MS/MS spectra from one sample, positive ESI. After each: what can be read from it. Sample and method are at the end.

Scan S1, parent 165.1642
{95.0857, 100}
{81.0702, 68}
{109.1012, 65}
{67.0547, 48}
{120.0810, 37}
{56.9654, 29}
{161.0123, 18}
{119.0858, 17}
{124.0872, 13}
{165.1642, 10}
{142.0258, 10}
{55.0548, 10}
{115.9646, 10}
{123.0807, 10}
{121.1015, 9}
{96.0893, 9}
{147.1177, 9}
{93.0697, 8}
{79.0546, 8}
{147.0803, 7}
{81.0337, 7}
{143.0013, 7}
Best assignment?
Losses from the precursor: C4H8 to 109.1012. Candidate ion formulas, none certain: C12H21+, score 0.75. If C12H21+: fragments: 121.1015 C9H13+, 109.1012 C8H13+, 95.0857 C7H11+, 93.0697 C7H9+, 81.0702 C6H9+, 79.0546 C6H7+, 67.0547 C5H7+, 55.0548 C4H7+. Retention time: 278 s.

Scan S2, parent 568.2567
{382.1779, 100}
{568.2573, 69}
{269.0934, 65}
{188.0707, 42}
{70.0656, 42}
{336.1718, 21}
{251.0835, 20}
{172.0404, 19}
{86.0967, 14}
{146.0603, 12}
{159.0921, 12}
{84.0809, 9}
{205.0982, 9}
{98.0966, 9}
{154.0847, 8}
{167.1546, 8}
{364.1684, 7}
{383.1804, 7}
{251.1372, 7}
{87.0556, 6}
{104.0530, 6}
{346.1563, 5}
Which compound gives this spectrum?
Tentative composition C27H39N5NaO5S+. Estimated probability 0.54. Retention time: 216 s.
Peaks:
70.0656 C4H8N+
84.0809 C5H10N+
86.0967 C5H12N+
87.0556 C3H7N2O+
98.0966 C6H12N+
104.0530 C4H10NS+
146.0603 C9H8NO+
154.0847 C6H13NNaO2+
159.0921 C10H11N2+
167.1546 C10H19N2+
188.0707 C11H10NO2+
251.1372 C11H20N2NaO3+
568.2573 precursor

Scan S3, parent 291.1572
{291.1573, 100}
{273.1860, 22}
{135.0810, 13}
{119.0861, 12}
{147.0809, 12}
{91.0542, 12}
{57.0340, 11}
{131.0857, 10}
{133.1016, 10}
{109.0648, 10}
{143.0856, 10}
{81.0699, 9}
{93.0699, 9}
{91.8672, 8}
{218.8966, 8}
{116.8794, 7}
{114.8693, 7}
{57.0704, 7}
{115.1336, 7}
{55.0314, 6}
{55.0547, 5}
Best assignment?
C15H24NaO4+; most likely C15H24O4 as [M+Na]+. No structure assigned. A better scan would help confirm this. Estimated probability 0.71. Retention time: 296 s.
Peaks:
55.0547 C4H7+
57.0340 C3H5O+
57.0704 C4H9+
81.0699 C6H9+
91.0542 C7H7+
93.0699 C7H9+
109.0648 C7H9O+
119.0861 C9H11+
131.0857 C10H11+
133.1016 C10H13+
135.0810 C9H11O+
143.0856 C11H11+
147.0809 C10H11O+
291.1573 precursor

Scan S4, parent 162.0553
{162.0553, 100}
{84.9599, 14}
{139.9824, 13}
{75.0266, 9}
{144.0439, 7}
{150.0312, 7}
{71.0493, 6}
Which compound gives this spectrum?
C9H8NO2+; most likely C9H7NO2 as [M+H]+. No structure assigned. Retention time: 66 s.

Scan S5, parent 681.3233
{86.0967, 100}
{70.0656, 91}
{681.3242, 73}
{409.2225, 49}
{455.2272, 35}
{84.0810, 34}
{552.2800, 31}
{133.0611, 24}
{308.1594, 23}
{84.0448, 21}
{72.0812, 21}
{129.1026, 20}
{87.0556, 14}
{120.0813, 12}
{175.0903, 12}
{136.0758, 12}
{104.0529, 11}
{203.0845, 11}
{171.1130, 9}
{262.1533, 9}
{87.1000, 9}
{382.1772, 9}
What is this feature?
[M+Na]+ of C32H46N6O9; a weak lead is CC(NC(=O)C(N)C(C)C)C(=O)N1CCCC1C(=O)NC(Cc1ccccc1)C(=O)N1CCCC1C(=O)NC(CCC(=O)O)C(=O)O or something close to it. Class: Carboxylic acids and derivatives. Another ion of the same compound would help confirm this. Estimated probability 0.69. Retention time: 174 s.
Peaks:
70.0656 C4H8N+
72.0812 C4H10N+
84.0448 C4H6NO+
84.0810 C5H10N+
86.0967 C5H12N+
87.0556 C3H7N2O+
120.0813 C8H10N+
129.1026 C6H13N2O+
133.0611 C4H9N2O3+
136.0758 C8H10NO+
171.1130 C8H15N2O2+
262.1533 C12H21N3NaO2+
308.1594 C13H23N3NaO4+
382.1772 C21H24N3O4+
552.2800 C27H39N5NaO6+
681.3242 precursor

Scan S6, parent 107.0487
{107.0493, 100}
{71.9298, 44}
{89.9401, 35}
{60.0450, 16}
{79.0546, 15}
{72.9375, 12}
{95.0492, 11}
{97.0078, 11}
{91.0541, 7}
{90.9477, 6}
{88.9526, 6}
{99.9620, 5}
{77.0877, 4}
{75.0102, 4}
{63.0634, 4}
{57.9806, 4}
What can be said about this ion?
Losses from the precursor: CO to 79.0546. Fragments with one fitting formula: 91.0541 C7H7+, 79.0546 C6H7+. Commonly read as 91.0541 (benzyl or tropylium), though other structures fit. Retention time: 91 s.

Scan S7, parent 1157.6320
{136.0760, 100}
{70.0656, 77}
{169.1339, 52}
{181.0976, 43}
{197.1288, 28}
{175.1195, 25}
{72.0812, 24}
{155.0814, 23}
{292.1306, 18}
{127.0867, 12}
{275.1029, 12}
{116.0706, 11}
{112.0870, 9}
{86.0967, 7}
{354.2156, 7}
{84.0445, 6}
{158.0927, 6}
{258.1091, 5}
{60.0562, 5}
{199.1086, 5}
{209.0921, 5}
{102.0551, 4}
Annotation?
[M+H]+ of C53H84N14O15; a weak lead is CC(C)CC(NC(=O)C(NC(=O)C1CCCN1C(=O)C(CCC(=O)O)NC(=O)C(CCC(N)=O)NC(=O)C(N)Cc1ccc(O)cc1)C(C)C)C(=O)NCC(=O)N1CCCC1C(=O)NC(C(=O)NC(CCCN=C(N)N)C(=O)O)C(C)C or something close to it. Estimated probability 0.52. Retention time: 171 s.
Peaks:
70.0656 C4H8N+
72.0812 C4H10N+
84.0445 C4H6NO+
86.0967 C5H12N+
102.0551 C4H8NO2+
112.0870 C5H10N3+
116.0706 C5H10NO2+
127.0867 C6H11N2O+
136.0760 C8H10NO+
155.0814 C7H11N2O2+
158.0927 C6H12N3O2+
169.1339 C9H17N2O+
175.1195 C6H15N4O2+
181.0976 C9H13N2O2+
197.1288 C10H17N2O2+
199.1086 C9H15N2O3+
209.0921 C10H13N2O3+
258.1091 C10H16N3O5+
275.1029 C14H15N2O4+
354.2156 C17H24N9+

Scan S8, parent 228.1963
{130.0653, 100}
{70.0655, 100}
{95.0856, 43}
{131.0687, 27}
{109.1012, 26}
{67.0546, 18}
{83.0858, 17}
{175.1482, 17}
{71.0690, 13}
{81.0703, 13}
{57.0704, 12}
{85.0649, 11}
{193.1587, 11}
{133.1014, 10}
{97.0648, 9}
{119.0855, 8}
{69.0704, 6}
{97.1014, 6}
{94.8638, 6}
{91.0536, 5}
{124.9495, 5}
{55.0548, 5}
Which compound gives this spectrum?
Composition C13H26NO2+; not identified further. Estimated probability 1.00. Retention time: 281 s.
Peaks:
55.0548 C4H7+
57.0704 C4H9+
67.0546 C5H7+
69.0704 C5H9+
81.0703 C6H9+
83.0858 C6H11+
85.0649 C5H9O+
91.0536 C7H7+
95.0856 C7H11+
97.0648 C6H9O+
97.1014 C7H13+
109.1012 C8H13+
119.0855 C9H11+
133.1014 C10H13+
175.1482 C13H19+
193.1587 C13H21O+

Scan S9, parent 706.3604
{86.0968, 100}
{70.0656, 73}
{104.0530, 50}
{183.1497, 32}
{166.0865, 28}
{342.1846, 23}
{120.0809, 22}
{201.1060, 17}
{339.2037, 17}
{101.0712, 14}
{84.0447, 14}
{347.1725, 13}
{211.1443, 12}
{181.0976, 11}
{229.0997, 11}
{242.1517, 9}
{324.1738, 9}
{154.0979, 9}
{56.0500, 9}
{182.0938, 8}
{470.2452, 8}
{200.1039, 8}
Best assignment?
Likely CCC(C)C(NC(=O)C1CCCN1C(=O)C(N)CCSC)C(=O)NC(CCC(N)=O)C(=O)NC(C)C(=O)NC(Cc1ccccc1)C(=O)O or a close isomer (C33H51N7O8S, [M+H]+). Estimated probability 0.72. Retention time: 197 s.
Structure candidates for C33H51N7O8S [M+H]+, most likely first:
CCC(C)C(NC(=O)C1CCCN1C(=O)C(N)CCSC)C(=O)NC(CCC(N)=O)C(=O)NC(C)C(=O)NC(Cc1ccccc1)C(=O)O (0.72)
other (0.28)
Peaks:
56.0500 C3H6N+
70.0656 C4H8N+
84.0447 C4H6NO+
86.0968 C5H12N+
101.0712 C4H9N2O+
104.0530 C4H10NS+
120.0809 C8H10N+
154.0979 C7H12N3O+
181.0976 C9H13N2O2+
183.1497 C10H19N2O+
200.1039 C8H14N3O3+
201.1060 C9H17N2OS+
211.1443 C11H19N2O2+
229.0997 C8H15N5OS+•
324.1738 C16H26N3O2S+
339.2037 C16H27N4O4+
342.1846 C16H28N3O3S+
347.1725 C17H23N4O4+

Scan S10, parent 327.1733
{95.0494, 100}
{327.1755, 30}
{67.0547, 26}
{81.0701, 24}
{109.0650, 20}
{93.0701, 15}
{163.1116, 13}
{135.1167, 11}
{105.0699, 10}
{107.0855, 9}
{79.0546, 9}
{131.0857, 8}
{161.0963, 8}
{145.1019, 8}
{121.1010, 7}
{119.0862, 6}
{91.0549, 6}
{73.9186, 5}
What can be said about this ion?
Fragments with one fitting formula: 163.1116 C11H15O+, 145.1019 C11H13+, 135.1167 C10H15+, 131.0857 C10H11+, 121.1010 C9H13+, 119.0862 C9H11+, 109.0650 C7H9O+, 107.0855 C8H11+, 105.0699 C8H9+, 95.0494 C6H7O+, 93.0701 C7H9+, 81.0701 C6H9+, 79.0546 C6H7+, 67.0547 C5H7+. Candidate ion formulas, none certain: C16H27N2O3S+, score 0.14. Retention time: 272 s.

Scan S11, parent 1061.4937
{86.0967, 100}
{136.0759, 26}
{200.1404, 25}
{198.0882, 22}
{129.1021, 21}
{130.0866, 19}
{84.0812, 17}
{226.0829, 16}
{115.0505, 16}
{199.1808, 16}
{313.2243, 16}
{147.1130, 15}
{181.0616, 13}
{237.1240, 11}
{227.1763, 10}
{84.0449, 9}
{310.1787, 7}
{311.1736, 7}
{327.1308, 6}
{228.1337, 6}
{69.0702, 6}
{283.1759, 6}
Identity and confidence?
Fragments with one fitting formula: 147.1130 C6H15N2O2+, 136.0759 C8H10NO+, 130.0866 C6H12NO2+, 129.1021 C6H13N2O+, 115.0505 C4H7N2O2+, 86.0967 C5H12N+, 84.0812 C5H10N+, 84.0449 C4H6NO+, 69.0702 C5H9+. Commonly read as 136.0759 (tyrosine immonium), 86.0967 (leucine or isoleucine immonium), 84.0812 (lysine or pipecolate immonium), though other structures fit. Retention time: 146 s.

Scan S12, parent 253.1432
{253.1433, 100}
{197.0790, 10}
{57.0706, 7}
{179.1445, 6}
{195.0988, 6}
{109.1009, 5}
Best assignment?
Tentative composition C14H21O4+. Another ion of the same compound would help confirm this. Retention time: 295 s.

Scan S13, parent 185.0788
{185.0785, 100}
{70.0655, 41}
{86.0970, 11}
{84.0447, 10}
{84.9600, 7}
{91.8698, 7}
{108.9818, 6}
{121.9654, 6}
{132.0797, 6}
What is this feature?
Unknown. Retention time: 88 s.

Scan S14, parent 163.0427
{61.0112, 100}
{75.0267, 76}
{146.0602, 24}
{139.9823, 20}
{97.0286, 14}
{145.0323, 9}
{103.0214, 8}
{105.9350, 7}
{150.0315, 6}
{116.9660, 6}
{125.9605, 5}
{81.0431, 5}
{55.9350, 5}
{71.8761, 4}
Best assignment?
Tentatively 5-methylsulfanyl-3-oxopentanoic acid, CSCCC(=O)CC(=O)O (C6H10O3S, [M+H]+). Estimated probability 0.52. Retention time: 72 s.
Structure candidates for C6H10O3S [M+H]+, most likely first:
5-methylsulfanyl-3-oxopentanoic acid, CSCCC(=O)CC(=O)O (0.52)
other (0.48)
Peaks:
61.0112 C2H5S+
75.0267 C3H7S+
97.0286 C5H5O2+
103.0214 C4H7OS+
145.0323 C6H9O2S+

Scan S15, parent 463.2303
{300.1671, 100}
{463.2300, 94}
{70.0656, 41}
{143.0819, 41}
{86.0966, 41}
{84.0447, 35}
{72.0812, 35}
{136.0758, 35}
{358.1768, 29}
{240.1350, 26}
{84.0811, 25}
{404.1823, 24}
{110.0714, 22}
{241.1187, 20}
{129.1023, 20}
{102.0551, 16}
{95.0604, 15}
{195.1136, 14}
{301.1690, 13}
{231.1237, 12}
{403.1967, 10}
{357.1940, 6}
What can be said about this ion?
C21H31N6O6+; most likely C21H30N6O6 as [M+H]+. No structure assigned. Estimated probability 0.73. Retention time: 149 s.
Peaks:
70.0656 C4H8N+
72.0812 C4H10N+
84.0447 C4H6NO+
84.0811 C5H10N+
86.0966 C5H12N+
95.0604 C5H7N2+
102.0551 C4H8NO2+
110.0714 C5H8N3+
129.1023 C6H13N2O+
136.0758 C8H10NO+
143.0819 C6H11N2O2+
195.1136 C10H15N2O2+
240.1350 C11H18N3O3+
241.1187 C11H17N2O4+
300.1671 C12H22N5O4+
358.1768 C19H24N3O4+
404.1823 C20H26N3O6+
463.2300 precursor

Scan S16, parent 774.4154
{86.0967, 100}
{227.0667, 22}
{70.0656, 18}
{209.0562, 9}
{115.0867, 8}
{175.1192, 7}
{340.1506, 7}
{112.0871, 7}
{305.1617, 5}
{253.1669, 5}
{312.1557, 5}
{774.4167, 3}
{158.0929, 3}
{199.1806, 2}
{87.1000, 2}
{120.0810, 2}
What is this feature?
Tentative composition C36H56N9O10+. Estimated probability 0.74. Retention time: 225 s.
Peaks:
70.0656 C4H8N+
86.0967 C5H12N+
112.0871 C5H10N3+
115.0867 C5H11N2O+
175.1192 C6H15N4O2+
209.0562 C9H9N2O4+
227.0667 C9H11N2O5+
253.1669 C12H21N4O2+
305.1617 C15H21N4O3+
312.1557 C14H22N3O5+
340.1506 C15H22N3O6+
774.4167 precursor

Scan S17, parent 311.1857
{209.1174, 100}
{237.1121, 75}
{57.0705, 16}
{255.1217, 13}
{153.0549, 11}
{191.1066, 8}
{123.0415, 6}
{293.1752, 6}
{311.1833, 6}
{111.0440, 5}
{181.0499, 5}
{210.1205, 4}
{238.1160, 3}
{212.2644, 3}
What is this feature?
C17H27O5+; most likely C17H26O5 as [M+H]+. No structure assigned. Estimated probability 0.83. Retention time: 311 s.
Peaks:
57.0705 C4H9+
111.0440 C6H7O2+
153.0549 C8H9O3+
181.0499 C9H9O4+
191.1066 C12H15O2+
209.1174 C12H17O3+
237.1121 C13H17O4+
293.1752 C17H25O4+
311.1833 precursor

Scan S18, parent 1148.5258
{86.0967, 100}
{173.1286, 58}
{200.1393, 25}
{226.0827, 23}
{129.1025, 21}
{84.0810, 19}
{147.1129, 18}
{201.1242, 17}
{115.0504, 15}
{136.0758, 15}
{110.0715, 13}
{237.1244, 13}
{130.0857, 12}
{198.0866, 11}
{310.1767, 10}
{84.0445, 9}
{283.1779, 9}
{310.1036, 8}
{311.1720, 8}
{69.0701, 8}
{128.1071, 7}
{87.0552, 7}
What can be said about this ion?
Fragments with one fitting formula: 173.1286 C8H17N2O2+, 147.1129 C6H15N2O2+, 136.0758 C8H10NO+, 129.1025 C6H13N2O+, 128.1071 C7H14NO+, 115.0504 C4H7N2O2+, 110.0715 C5H8N3+, 87.0552 C3H7N2O+, 86.0967 C5H12N+, 84.0810 C5H10N+, 84.0445 C4H6NO+, 69.0701 C5H9+. Commonly read as 136.0758 (tyrosine immonium), 86.0967 (leucine or isoleucine immonium), 84.0810 (lysine or pipecolate immonium), though other structures fit. Retention time: 165 s.

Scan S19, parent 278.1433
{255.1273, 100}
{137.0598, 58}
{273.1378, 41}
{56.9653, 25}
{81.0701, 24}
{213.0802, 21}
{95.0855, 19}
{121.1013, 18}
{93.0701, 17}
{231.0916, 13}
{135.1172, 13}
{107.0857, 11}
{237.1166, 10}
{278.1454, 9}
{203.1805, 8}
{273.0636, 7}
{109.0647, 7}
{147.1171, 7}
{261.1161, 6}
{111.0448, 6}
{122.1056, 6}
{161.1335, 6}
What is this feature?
Fragments with one fitting formula: 147.1171 C11H15+, 135.1172 C10H15+, 121.1013 C9H13+, 107.0857 C8H11+, 95.0855 C7H11+, 93.0701 C7H9+, 81.0701 C6H9+. Retention time: 302 s.

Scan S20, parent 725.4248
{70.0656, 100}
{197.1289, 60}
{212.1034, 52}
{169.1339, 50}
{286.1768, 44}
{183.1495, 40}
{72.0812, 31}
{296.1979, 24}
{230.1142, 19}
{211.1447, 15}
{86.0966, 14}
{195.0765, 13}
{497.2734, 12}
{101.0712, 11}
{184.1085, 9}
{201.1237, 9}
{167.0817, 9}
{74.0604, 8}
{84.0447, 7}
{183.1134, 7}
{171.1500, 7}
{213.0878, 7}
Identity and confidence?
Fragments with one fitting formula: 171.1500 C9H19N2O+, 169.1339 C9H17N2O+, 167.0817 C8H11N2O2+, 101.0712 C4H9N2O+, 86.0966 C5H12N+, 84.0447 C4H6NO+, 74.0604 C3H8NO+, 72.0812 C4H10N+, 70.0656 C4H8N+. Commonly read as 70.0656 (proline immonium), though other structures fit. Candidate ion formulas, none certain: C38H57N6O8+, score 0.08. Retention time: 175 s.

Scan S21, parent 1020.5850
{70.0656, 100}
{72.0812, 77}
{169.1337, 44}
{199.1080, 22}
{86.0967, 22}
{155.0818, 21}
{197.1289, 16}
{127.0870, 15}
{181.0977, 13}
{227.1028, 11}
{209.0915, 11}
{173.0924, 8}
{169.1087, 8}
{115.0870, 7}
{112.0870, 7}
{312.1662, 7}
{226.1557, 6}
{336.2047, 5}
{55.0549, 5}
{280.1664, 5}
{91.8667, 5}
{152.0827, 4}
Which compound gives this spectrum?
C46H78N13O13+; most likely C46H77N13O13 as [M+H]+. No structure assigned. Class: Polypeptides. Estimated probability 0.77. Retention time: 170 s.
Peaks:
55.0549 C4H7+
70.0656 C4H8N+
72.0812 C4H10N+
86.0967 C5H12N+
112.0870 C5H10N3+
115.0870 C5H11N2O+
127.0870 C6H11N2O+
152.0827 C7H10N3O+
155.0818 C7H11N2O2+
169.1087 C7H13N4O+
169.1337 C9H17N2O+
173.0924 C7H13N2O3+
181.0977 C9H13N2O2+
197.1289 C10H17N2O2+
199.1080 C9H15N2O3+
226.1557 C11H20N3O2+
227.1028 C10H15N2O4+
280.1664 C14H22N3O3+

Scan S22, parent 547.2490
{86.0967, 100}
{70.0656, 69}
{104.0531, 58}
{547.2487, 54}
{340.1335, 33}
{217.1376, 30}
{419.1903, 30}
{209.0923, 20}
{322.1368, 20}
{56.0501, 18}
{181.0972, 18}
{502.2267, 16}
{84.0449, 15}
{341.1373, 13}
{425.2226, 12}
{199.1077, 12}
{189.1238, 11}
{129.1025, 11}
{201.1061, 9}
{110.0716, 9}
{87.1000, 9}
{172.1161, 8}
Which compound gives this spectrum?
C23H36N6NaO8+; most likely C23H36N6O8 as [M+Na]+. No structure assigned. A better scan would help confirm this. Estimated probability 0.91. Retention time: 146 s.
Structure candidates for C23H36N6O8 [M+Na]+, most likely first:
CCC(C)C(NC(=O)CNC(=O)C1CCC(=O)N1)C(=O)N1CCCC1C(=O)NC(CCC(N)=O)C(=O)O (in silico) (0.07)
CC(C)CC(NC(=O)CNC(=O)C1CCC(=O)N1)C(=O)N1CCCC1C(=O)NC(CCC(N)=O)C(=O)O (in silico) (0.03)
other (0.90)
Peaks:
56.0501 C3H6N+
70.0656 C4H8N+
84.0449 C4H6NO+
86.0967 C5H12N+
110.0716 C5H8N3+
129.1025 C6H13N2O+
181.0972 C9H13N2O2+
189.1238 C8H17N2O3+
199.1077 C9H15N2O3+
209.0923 C10H13N2O3+
322.1368 C10H20N5O7+
502.2267 C22H33N5NaO7+
547.2487 precursor

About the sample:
Species: Pseudomonas psychrophila
Instrument: Q Exactive
Preparation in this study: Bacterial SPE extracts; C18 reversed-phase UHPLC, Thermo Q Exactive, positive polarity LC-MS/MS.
Run details: method: C18 RP, positive, Q Exactive
Study: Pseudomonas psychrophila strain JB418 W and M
